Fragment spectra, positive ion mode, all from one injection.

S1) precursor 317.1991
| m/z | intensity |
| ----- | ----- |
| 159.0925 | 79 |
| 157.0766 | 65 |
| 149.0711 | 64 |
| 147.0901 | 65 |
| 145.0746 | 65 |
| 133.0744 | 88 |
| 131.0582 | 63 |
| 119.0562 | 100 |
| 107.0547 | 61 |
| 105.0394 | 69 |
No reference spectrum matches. Formula: undetermined. RT 7.1 min.

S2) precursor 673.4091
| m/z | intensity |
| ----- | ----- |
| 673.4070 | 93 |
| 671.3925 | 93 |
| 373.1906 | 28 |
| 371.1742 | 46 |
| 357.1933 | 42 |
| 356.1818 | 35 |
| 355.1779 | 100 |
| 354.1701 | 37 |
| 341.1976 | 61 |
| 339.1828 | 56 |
Ion formula C40H58NaO7+; adduct and structure open. This ion alone may not settle the call. RT 7.2 min.

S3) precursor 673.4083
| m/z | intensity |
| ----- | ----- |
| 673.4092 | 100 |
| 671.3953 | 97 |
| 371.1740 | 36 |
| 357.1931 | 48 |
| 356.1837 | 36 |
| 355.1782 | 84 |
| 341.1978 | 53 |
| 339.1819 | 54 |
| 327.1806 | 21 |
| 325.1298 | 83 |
Ion formula probably C40H58NaO7+. This ion alone may not settle the call. RT 7.0 min.

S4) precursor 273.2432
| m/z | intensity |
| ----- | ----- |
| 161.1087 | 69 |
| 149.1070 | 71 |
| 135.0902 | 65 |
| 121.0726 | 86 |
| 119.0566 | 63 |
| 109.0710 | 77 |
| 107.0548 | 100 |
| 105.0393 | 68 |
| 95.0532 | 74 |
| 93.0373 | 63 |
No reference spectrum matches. Formula: undetermined. RT 7.3 min.

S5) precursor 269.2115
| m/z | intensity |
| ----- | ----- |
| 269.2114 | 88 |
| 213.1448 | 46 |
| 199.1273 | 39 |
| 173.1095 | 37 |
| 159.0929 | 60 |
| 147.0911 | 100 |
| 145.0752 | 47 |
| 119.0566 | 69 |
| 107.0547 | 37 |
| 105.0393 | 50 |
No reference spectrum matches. Formula: undetermined. RT 7.1 min.

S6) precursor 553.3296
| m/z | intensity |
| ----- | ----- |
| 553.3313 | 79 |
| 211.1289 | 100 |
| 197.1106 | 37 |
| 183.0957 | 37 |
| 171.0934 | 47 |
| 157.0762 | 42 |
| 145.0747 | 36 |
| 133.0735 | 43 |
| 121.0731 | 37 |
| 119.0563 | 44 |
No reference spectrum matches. Formula: undetermined. RT 7.3 min.

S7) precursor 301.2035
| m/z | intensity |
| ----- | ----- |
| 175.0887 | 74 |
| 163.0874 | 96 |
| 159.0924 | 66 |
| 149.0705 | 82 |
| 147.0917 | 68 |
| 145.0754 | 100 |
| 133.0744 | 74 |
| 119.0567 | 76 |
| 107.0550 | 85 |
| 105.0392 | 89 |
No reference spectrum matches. Formula: undetermined. Low-mass fragments fit 149.0705 C8H9N2O+. RT 7.0 min.

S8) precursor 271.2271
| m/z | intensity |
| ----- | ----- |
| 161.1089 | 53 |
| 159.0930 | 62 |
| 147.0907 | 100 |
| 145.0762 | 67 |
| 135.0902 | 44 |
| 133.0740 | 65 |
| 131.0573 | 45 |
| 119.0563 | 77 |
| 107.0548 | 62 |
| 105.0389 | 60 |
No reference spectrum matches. Formula: undetermined. RT 7.1 min.

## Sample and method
Sample origin: Lobophytum sp.
MS platform: maXis
Study design: Extracts of soft corals of the genus Lobophytum collected at Sabang Island were profiled by LC-MS/MS for diterpenes (cembranoids) and analysed by molecular networking.
Material: soft coral extract
Data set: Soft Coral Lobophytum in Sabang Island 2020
